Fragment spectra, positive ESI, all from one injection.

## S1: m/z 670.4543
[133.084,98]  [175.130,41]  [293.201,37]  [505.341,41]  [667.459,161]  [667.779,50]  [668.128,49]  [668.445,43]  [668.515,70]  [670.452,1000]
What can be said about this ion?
Formula: undetermined. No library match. It comes off at 339 s.

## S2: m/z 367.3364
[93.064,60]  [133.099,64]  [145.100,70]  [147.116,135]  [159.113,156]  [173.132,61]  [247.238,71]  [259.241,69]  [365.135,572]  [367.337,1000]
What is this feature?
Best ion formula, uncertain: C27H43+. It comes off at 340 s.

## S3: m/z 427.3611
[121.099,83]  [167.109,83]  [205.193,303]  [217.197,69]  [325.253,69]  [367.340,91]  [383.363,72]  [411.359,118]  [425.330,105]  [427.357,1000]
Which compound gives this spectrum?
Best ion formula, uncertain: C29H47O2+. This scan alone may not settle the call. It comes off at 341 s.

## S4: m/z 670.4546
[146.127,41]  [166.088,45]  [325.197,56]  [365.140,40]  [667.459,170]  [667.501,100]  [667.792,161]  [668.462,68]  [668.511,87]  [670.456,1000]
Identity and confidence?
By mass alone: 146.127 C6H16N3O+. Formula: undetermined. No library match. It comes off at 341 s.

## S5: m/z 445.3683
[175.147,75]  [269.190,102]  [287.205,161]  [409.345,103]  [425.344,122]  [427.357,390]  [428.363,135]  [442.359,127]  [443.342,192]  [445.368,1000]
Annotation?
Best ion formula, uncertain: C29H49O3+. It comes off at 342 s.

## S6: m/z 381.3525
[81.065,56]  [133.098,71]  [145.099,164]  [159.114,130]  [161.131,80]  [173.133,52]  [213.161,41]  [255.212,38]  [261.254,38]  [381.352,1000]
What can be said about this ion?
Best ion formula, uncertain: C28H45+. This scan alone may not settle the call. It comes off at 348 s.
Peak assignments: 145.099: C11H13+; 161.131: C12H17+; 173.133: C13H17+; 213.161: C16H21+; 255.212: C19H27+; 261.254: C19H33+; 381.352: C28H45+ precursor

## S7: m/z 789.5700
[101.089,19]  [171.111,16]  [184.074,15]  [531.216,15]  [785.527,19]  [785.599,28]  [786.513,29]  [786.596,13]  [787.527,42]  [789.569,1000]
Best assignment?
Formula: undetermined. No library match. It comes off at 354 s.

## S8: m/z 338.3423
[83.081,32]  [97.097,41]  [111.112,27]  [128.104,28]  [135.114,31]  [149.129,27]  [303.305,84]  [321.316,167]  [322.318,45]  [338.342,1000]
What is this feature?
Ion formula C22H44NO+; adduct and structure open. This scan alone may not settle the call. It comes off at 354 s.

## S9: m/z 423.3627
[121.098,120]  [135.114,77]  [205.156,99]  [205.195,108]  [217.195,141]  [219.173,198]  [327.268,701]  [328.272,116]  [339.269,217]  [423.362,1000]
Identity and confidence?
Ion C30H47O+, likely [M+H]+ of C30H46O; structure open. It comes off at 358 s.
Peak assignments: 205.156: C14H21O+; 205.195: C15H25+; 217.195: C16H25+; 219.173: C15H23O+; 327.268: C23H35O+ (loss of C7H12); 339.269: C24H35O+ (loss of C6H12); 423.362: C30H47O+ precursor

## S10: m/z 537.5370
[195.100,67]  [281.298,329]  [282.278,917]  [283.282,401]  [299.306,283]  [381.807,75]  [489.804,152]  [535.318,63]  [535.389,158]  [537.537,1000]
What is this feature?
Tentatively N-[2-(hexadecanoylamino)ethyl]hexadecanamide, CCCCCCCCCCCCCCCC(=O)NCCNC(=O)CCCCCCCCCCCCCCC or a related isomer (C34H68N2O2, [M+H]+). This scan alone may not settle the call. It comes off at 358 s.
Peak assignments: 282.278: C18H36NO+; 299.306: C18H39N2O+; 537.537: C34H69N2O2+ precursor
Candidates for C34H68N2O2 [M+H]+, with the chance of each: N-[2-(hexadecanoylamino)ethyl]hexadecanamide, CCCCCCCCCCCCCCCC(=O)NCCNC(=O)CCCCCCCCCCCCCCC, p=63%; something else, p=37%

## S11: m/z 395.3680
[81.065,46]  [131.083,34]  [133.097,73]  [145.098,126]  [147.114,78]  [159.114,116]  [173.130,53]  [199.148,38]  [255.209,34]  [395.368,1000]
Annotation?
Best ion formula, uncertain: C29H47+. It comes off at 359 s.

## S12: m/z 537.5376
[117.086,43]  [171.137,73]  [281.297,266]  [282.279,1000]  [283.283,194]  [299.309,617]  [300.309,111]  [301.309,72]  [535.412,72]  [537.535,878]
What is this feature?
Ion formula C34H69N2O2+; adduct and structure open. This scan alone may not settle the call. It comes off at 359 s.

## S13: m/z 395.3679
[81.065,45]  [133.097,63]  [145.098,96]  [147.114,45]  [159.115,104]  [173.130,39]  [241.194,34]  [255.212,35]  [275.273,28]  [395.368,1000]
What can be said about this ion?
Best ion formula, uncertain: C29H47+. This scan alone may not settle the call. It comes off at 360 s.

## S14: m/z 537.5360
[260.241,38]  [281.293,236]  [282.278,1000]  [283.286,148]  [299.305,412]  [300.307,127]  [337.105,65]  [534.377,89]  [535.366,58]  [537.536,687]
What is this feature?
Tentatively N-[2-(hexadecanoylamino)ethyl]hexadecanamide, CCCCCCCCCCCCCCCC(=O)NCCNC(=O)CCCCCCCCCCCCCCC or a related isomer (C34H68N2O2, [M+H]+). It comes off at 360 s.
Peak assignments: 281.293: C18H37N2+; 282.278: C18H36NO+; 299.305: C18H39N2O+; 537.536: C34H69N2O2+ precursor
Candidates for C34H68N2O2 [M+H]+, with the chance of each: N-[2-(hexadecanoylamino)ethyl]hexadecanamide, CCCCCCCCCCCCCCCC(=O)NCCNC(=O)CCCCCCCCCCCCCCC, p=64%; something else, p=36%

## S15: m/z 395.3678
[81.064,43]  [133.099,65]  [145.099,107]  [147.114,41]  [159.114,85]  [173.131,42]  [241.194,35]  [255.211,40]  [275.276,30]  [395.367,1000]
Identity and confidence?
Best ion formula, uncertain: C29H47+. This scan alone may not settle the call. It comes off at 361 s.

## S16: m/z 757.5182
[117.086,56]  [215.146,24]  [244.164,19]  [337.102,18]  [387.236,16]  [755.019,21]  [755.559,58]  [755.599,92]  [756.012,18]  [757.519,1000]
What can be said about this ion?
Formula: undetermined. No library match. It comes off at 364 s.

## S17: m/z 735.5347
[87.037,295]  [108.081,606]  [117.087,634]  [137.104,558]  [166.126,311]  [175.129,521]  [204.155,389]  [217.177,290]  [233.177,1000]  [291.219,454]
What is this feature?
By mass alone: 108.081 C7H10N+. Formula: undetermined. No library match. It comes off at 366 s.

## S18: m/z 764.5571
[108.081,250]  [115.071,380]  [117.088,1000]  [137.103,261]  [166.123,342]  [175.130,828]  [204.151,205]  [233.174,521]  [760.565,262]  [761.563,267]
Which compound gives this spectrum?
By mass alone: 108.081 C7H10N+. Formula: undetermined. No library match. It comes off at 370 s.

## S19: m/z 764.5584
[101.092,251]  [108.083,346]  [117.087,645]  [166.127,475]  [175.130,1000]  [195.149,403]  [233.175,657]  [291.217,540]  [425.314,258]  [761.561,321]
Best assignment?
Best ion formula, uncertain: C42H79NNaO9+. This ion alone may not settle the call. Much of the strong signal is not assigned to this ion. It comes off at 371 s.

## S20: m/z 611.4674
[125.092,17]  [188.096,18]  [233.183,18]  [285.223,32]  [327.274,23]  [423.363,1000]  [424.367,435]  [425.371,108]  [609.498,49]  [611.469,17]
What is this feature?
Ion C39H63O5+, likely [M+H]+ of C39H62O5; structure open. It comes off at 373 s.
Peak assignments: 423.363: C30H47O+; 611.469: C39H63O5+ precursor

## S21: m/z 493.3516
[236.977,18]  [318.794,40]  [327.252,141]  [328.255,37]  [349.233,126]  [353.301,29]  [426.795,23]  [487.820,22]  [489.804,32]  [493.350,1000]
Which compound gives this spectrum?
Best ion formula, uncertain: C27H50NaO6+. It comes off at 377 s.
Peak assignments: 349.233: C19H34NaO4+; 493.350: C27H50NaO6+ precursor

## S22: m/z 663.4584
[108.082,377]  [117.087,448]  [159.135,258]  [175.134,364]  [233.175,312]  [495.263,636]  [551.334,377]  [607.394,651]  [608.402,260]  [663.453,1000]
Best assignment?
Ion C42H64O4P+, likely [M+H]+ of C42H63O4P; structure open. It comes off at 379 s.

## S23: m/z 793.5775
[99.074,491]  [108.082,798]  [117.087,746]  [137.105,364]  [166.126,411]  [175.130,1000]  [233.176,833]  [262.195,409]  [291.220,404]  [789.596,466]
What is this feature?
Best ion formula, uncertain: C44H83NaO8P+. This ion alone may not settle the call. It comes off at 380 s.

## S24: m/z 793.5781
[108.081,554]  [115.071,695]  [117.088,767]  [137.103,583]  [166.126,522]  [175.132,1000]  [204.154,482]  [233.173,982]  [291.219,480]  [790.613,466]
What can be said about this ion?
Best ion formula, uncertain: C44H83NaO8P+. This ion alone may not settle the call. Much of the strong signal is not assigned to this ion. It comes off at 381 s.

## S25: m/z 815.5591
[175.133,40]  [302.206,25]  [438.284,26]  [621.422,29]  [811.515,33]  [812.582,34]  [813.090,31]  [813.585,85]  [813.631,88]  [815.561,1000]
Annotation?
Best ion formula, uncertain: C46H81NaO8P+. This ion alone may not settle the call. It comes off at 381 s.

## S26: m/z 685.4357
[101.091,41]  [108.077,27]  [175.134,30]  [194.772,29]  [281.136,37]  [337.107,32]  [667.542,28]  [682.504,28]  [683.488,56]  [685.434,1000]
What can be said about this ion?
Ion formula C42H63NaO4P+; adduct and structure open. This ion alone may not settle the call. It comes off at 381 s.

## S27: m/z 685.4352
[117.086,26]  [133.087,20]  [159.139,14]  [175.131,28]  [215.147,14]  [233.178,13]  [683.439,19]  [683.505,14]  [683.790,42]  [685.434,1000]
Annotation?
Ion formula C42H63NaO4P+; adduct and structure open. This ion alone may not settle the call. It comes off at 382 s.

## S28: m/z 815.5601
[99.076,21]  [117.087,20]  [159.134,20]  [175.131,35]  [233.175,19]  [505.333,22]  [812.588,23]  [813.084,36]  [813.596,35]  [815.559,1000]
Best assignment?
Best ion formula, uncertain: C46H81NaO8P+. This ion alone may not settle the call. It comes off at 382 s.

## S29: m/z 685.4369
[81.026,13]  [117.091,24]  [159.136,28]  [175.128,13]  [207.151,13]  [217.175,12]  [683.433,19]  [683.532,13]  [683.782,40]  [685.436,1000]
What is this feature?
Ion formula C42H63NaO4P+; adduct and structure open. This ion alone may not settle the call. It comes off at 383 s.

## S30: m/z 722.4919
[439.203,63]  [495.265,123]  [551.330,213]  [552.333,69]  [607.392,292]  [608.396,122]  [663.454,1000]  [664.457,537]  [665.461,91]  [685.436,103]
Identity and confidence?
Candidate ion formulas, none certain: C37H73NO10P+, score 0.09. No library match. It comes off at 384 s.

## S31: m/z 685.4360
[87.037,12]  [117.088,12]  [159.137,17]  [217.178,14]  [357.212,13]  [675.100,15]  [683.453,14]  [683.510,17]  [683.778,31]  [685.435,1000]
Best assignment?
Ion formula C42H63NaO4P+; adduct and structure open. This ion alone may not settle the call. It comes off at 384 s.

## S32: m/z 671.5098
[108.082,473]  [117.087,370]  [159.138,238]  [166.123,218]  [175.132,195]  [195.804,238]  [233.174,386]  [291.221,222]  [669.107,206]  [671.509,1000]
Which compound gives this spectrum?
By mass alone: 166.123 C10H16NO+, 108.082 C7H10N+. Formula: undetermined. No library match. It comes off at 387 s.

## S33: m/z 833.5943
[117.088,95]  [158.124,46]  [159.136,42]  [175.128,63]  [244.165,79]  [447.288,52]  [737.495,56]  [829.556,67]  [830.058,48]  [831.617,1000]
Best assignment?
Best ion formula, uncertain: C48H83NO8P+. The selected precursor is its M+1 isotope peak. It comes off at 388 s.

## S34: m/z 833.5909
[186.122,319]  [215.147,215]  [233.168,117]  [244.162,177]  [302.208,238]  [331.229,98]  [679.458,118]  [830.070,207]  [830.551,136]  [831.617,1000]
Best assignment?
Best ion formula, uncertain: C48H83NO8P+. The selected precursor is its M+1 isotope peak. It comes off at 389 s.

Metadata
Source: Homo sapiens
MS platform: maXis
Clinical group: healthy
Material: skin
Project: DrugMetabolism
MassIVE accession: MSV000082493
